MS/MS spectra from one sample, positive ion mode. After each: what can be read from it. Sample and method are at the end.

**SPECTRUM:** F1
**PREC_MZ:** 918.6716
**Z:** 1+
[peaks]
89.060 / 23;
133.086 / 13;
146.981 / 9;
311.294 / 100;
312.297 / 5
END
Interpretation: Peaks explained: 311.294 C20H39O2+, 133.086 C6H13O3+, 89.060 C4H9O2+. [M+NH4]+ of C46H92O16; a weak lead is CCCCCCCCCCCCCCCCCC(=O)OCCOCCOCCOCCOCCOCCOCCOCCOCCOCCOCCOCCOCCOCCO or something close to it. Likely class: Fatty Acyls. Estimated probability 0.69. Retention 9.7 min.
Candidates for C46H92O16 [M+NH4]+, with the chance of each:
CCCCCCCCCCCCCCCCCC(=O)OCCOCCOCCOCCOCCOCCOCCOCCOCCOCCOCCOCCOCCOCCO: 0.69
none of these: 0.31

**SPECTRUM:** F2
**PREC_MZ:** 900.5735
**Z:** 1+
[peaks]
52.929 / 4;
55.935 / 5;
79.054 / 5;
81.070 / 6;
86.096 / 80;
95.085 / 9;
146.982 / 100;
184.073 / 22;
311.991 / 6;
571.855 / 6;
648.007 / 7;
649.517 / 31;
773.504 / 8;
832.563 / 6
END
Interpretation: Unknown. Retention 8.9 min.

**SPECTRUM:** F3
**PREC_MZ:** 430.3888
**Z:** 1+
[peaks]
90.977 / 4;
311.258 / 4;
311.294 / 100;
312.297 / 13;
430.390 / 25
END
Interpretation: [M]+ of C25H52NO4; a weak lead is bis(2-hydroxyethyl)-methyl-(2-octadecanoyloxyethyl)azanium, CCCCCCCCCCCCCCCCCC(=O)OCC[N+](C)(CCO)CCO or something close to it. Estimated probability 0.51. Retention 8.9 min.
Candidates, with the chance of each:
bis(2-hydroxyethyl)-methyl-(2-octadecanoyloxyethyl)azanium, CCCCCCCCCCCCCCCCCC(=O)OCC[N+](C)(CCO)CCO as [M]+: 0.36
2-(2-prop-2-enoxyethoxy)ethyl octadecanoate, C=CCOCCOCCOC(=O)CCCCCCCCCCCCCCCCC as [M+NH4]+: 0.04
2-[2-[2-(methylamino)ethoxy]ethoxy]ethyl octadecanoate, CCCCCCCCCCCCCCCCCC(=O)OCCOCCOCCNC as [M+H]+: 0.03
none of these: 0.57

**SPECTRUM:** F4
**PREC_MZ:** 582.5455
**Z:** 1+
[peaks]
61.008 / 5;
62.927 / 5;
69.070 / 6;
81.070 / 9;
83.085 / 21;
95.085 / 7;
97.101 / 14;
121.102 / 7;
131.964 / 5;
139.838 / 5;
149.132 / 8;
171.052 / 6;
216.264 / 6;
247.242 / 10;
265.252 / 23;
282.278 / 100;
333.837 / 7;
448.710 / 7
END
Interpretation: Main product ions: 282.278 C18H36NO+, 265.252 C18H33O+, 247.242 C18H31+, 97.101 C7H13+, 83.085 C6H11+, 81.070 C6H9+. C36H72NO4+; most likely C36H71NO4 as [M+H]+. No structure assigned. Likely class: Fatty Acyls. Estimated probability 0.83. Retention 10.8 min.

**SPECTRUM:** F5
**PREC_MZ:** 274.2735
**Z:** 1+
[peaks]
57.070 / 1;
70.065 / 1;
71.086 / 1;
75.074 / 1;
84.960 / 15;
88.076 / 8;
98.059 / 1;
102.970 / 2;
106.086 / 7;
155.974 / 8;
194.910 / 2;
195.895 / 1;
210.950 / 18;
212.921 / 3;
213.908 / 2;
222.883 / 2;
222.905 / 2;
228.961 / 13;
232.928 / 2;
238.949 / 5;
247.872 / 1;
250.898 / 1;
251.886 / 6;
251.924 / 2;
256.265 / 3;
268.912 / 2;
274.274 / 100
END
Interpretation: Main product ions: 106.086 C4H12NO2+, 88.076 C4H10NO+. Ion formula probably C16H36NO2+. Retention 12.9 min.

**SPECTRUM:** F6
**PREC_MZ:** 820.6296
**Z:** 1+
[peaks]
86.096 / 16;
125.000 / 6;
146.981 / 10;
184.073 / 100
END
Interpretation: Ion formula probably C45H88N3NaO6P+. Another ion of the same compound would help confirm this. Estimated probability 0.81. Retention 9.7 min.

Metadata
Instrument: Q Exactive
Run type: pooled QC
Method: Kinetex 1.7 um C18
Study: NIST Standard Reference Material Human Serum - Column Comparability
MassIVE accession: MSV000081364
